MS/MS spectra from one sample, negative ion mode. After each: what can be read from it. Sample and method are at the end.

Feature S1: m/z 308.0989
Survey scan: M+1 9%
+++ (over 25%): 87.0085 [C3H3O3-] | ++ (5 to 25%): 98.0610 [C5H8NO-],101.9407,130.9835,149.9718,149.9799,149.9871,170.0455 [C7H8NO4-],217.8599,227.7996
-> [M-H]- of C11H19NO9; probably N-acetylneuraminate, CC(=O)NC1C(O)CC(O)(C(=O)O)OC1C(O)C(O)CO or a near isomer. Class: Organooxygen compounds. Elutes at 28 s. Energy setting: 35.
Structure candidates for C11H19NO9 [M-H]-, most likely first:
  N-acetylneuraminate, CC(=O)NC1C(O)CC(O)(C(=O)O)OC1C(O)C(O)CO, p=39%
  Aceneuramic acid, CC(=O)NC(C(O)CC(=O)C(=O)O)C(O)C(O)C(O)CO, p=6%
  something else, p=55%

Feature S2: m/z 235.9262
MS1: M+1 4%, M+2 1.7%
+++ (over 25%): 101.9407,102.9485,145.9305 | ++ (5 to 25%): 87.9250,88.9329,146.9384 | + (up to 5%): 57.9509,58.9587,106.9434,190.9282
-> Likely inorganic or metal-containing ion. Elutes at 28 s. Energy setting: 35.

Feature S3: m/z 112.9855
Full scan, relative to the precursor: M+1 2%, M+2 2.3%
+++ (over 25%): 68.9955 [CF3- loss of CO2] | ++ (5 to 25%): 69.0343,84.9903 [CF3O- loss of CO] | + (up to 5%): 98.8885
-> Likely Trifluoroacetic acid, O=C(O)C(F)(F)F (C2HF3O2, [M-H]-). Class: Carboxylic acids and derivatives. Elutes at 28 s. Energy setting: 35.
Structure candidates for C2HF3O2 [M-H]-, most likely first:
  Trifluoroacetic acid, O=C(O)C(F)(F)F, p=81%
  something else, p=19%

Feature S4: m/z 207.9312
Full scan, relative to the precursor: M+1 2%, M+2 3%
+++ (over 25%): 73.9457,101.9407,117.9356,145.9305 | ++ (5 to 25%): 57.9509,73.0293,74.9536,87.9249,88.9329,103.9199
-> Likely inorganic or metal-containing ion. Elutes at 29 s. Energy setting: 35.

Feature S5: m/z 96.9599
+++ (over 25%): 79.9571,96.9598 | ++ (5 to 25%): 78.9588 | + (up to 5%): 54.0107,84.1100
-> Likely inorganic or metal-containing ion. Elutes at 29 s. Energy setting: 35.

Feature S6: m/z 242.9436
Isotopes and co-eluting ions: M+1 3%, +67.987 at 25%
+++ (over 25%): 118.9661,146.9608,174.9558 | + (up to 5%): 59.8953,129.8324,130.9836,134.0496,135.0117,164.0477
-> Likely inorganic or metal-containing ion. This scan alone may not settle the call. Elutes at 29 s. Energy setting: 35.

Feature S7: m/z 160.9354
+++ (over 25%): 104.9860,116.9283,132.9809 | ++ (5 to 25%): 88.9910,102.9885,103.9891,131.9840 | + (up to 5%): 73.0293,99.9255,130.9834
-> Likely inorganic or metal-containing ion. The spectrum may be mixed. Elutes at 29 s. Energy setting: 35.

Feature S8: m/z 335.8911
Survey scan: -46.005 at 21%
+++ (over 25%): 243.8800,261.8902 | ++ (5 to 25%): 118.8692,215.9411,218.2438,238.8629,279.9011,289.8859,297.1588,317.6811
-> Likely inorganic or metal-containing ion. Elutes at 29 s. Energy setting: 35.

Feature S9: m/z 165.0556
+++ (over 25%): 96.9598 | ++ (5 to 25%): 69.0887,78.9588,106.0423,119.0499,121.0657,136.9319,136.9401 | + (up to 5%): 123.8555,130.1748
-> Composition C9H9O3-; not identified further. Some main peaks are unassigned, so the spectrum may be mixed. The spectrum may be mixed. Elutes at 29 s. Energy setting: 35.

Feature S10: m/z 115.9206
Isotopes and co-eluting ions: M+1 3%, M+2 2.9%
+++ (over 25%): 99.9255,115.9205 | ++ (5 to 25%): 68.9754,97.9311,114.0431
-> Likely inorganic or metal-containing ion. Elutes at 31 s. Energy setting: 35.

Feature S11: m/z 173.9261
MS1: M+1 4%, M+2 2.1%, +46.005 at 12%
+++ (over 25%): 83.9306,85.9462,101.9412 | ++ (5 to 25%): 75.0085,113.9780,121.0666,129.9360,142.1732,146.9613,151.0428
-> Likely inorganic or metal-containing ion. Elutes at 31 s. Energy setting: 35.

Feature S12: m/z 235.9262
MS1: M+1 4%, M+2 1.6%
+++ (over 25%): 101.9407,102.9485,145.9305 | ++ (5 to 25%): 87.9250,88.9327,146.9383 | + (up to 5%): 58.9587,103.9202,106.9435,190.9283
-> Likely inorganic or metal-containing ion. Elutes at 32 s. Energy setting: 35.

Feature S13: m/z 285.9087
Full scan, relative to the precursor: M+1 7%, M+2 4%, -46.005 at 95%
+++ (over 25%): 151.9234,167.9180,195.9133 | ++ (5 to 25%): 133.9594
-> Likely inorganic or metal-containing ion. Elutes at 32 s. Energy setting: 35.

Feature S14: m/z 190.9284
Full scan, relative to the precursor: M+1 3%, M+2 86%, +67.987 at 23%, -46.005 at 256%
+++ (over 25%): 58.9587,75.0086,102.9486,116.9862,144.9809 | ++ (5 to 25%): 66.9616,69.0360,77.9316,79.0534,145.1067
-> Likely inorganic or metal-containing ion. Elutes at 33 s. Energy setting: 35.

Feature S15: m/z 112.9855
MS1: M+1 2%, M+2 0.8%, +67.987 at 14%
+++ (over 25%): 68.9954 [CF3- loss of CO2],84.9904 [CF3O- loss of CO] | ++ (5 to 25%): 69.0343,112.9852 [C2F3O2- (precursor)] | + (up to 5%): 50.9310,59.9121,67.0066,79.0793,105.9249
-> Likely Trifluoroacetic acid, O=C(O)C(F)(F)F (C2HF3O2, [M-H]-). Elutes at 34 s. Energy setting: 35.
Structure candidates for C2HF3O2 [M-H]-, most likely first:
  Trifluoroacetic acid, O=C(O)C(F)(F)F, p=74%
  something else, p=26%

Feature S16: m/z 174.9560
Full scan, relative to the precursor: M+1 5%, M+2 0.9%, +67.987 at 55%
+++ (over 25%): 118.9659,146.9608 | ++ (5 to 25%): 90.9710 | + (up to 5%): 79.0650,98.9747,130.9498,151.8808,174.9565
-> Reads as calcium adduct ion (CaC3H3O6-). Elutes at 34 s. Energy setting: 35.

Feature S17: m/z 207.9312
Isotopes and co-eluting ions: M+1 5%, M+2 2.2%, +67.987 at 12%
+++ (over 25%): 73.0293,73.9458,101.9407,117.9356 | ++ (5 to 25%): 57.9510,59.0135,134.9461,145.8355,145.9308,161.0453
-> Likely inorganic or metal-containing ion. Elutes at 34 s. Energy setting: 35.

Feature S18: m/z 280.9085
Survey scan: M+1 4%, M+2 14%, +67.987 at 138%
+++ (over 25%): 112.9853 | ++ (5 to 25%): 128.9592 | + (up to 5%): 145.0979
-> Reads as salt cluster ion (C4H4O8NaK2-). Elutes at 37 s. Energy setting: 35.

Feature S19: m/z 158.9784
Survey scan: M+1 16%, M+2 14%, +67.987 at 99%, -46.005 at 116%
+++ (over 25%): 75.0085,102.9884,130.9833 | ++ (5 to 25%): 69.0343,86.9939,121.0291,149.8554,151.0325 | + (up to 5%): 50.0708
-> Precursor loses CO to 130.9833. No confident formula. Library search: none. Elutes at 37 s. Energy setting: 35.

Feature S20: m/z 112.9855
+++ (over 25%): 68.9955 [CF3- loss of CO2] | ++ (5 to 25%): 57.0341,69.0343,70.9835,85.0293,86.1202,102.8658
-> Likely Trifluoroacetic acid, O=C(O)C(F)(F)F (C2HF3O2, [M-H]-). This scan alone may not settle the call. The spectrum may be mixed. Elutes at 43 s. Energy setting: 35.
Structure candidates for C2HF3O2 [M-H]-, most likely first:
  Trifluoroacetic acid, O=C(O)C(F)(F)F, p=76%
  something else, p=24%

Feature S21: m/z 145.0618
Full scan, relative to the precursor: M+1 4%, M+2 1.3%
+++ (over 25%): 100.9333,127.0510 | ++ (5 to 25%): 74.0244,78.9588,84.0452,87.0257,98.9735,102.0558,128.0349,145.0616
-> Composition C5H9N2O3-; not identified further. Some main peaks are unassigned, so the spectrum may be mixed. Elutes at 46 s. Energy setting: 35.

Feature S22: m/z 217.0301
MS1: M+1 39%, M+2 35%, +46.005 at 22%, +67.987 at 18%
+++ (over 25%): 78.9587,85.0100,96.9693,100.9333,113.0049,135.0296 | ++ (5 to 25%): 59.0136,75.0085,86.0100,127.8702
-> No confident formula. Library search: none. Elutes at 46 s. Energy setting: 35.

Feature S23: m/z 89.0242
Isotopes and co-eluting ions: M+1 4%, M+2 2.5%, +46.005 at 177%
+++ (over 25%): 89.0241 [C3H5O3- (precursor)] | + (up to 5%): 60.9929 [CHO3- loss of C2H4],71.0135 [C3H3O2- loss of H2O]
-> Ion C3H5O3-, likely [M-H]- of C3H6O3; structure open. This scan alone may not settle the call. Elutes at 47 s. Energy setting: 35.
Structure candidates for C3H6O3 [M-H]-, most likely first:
  Glyceraldehyde, O=CC(O)CO, p=24%
  something else, p=76%

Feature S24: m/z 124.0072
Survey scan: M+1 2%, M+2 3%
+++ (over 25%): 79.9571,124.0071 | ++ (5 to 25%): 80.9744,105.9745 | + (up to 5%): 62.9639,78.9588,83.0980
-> [M-H]- of C2H7NO3S; best candidate, uncertain: Taurine, NCCS(=O)(=O)O. Elutes at 48 s. Energy setting: 35.
Structure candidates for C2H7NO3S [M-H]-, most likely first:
  Taurine, NCCS(=O)(=O)O, p=52%
  dimethylsulfamic acid, CN(C)S(=O)(=O)O, p=9%
  something else, p=39%

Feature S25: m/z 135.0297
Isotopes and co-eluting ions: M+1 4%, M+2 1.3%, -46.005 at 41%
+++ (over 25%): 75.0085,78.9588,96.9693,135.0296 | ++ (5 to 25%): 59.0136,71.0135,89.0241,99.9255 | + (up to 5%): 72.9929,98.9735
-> Ion formula probably C4H7O5-. Elutes at 48 s. Energy setting: 35.

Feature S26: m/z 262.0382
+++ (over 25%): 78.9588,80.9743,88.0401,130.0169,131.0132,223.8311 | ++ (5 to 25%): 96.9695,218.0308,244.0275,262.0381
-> Precursor loses H2O to 244.0275. Tentative formulas, best first: C12H9ClN3O2- (score 0.36, explains 62%). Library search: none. Elutes at 48 s. Energy setting: 35.

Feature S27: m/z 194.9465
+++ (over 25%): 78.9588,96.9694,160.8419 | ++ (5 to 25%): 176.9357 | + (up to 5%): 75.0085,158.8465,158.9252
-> Likely inorganic or metal-containing ion. Elutes at 49 s. Energy setting: 35.

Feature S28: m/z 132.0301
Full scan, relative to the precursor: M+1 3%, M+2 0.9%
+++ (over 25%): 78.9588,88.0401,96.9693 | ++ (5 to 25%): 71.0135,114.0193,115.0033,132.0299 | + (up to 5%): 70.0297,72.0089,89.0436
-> [M-H]- of C4H7NO4; best candidate, uncertain: Aspartic acid, NC(CC(=O)O)C(=O)O. Some main peaks are unassigned, so the spectrum may be mixed. Elutes at 49 s. Energy setting: 35.

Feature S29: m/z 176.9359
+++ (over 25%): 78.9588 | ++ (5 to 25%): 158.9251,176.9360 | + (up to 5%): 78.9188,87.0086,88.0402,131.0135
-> Likely inorganic or metal-containing ion. Elutes at 50 s. Energy setting: 35.

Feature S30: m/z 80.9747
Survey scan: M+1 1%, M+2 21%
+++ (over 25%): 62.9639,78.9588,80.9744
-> Composition H2O3P-; not identified further. Possibly formed in the source. Elutes at 51 s. Energy setting: 35.

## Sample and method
Organism or sample type: Homo sapiens
Acquired on: Thermo Fusion Tribrid Orbitrap
Clinical group: ulcerative colitis
Material: colon biopsy
Treatment: before FMT-AID
Run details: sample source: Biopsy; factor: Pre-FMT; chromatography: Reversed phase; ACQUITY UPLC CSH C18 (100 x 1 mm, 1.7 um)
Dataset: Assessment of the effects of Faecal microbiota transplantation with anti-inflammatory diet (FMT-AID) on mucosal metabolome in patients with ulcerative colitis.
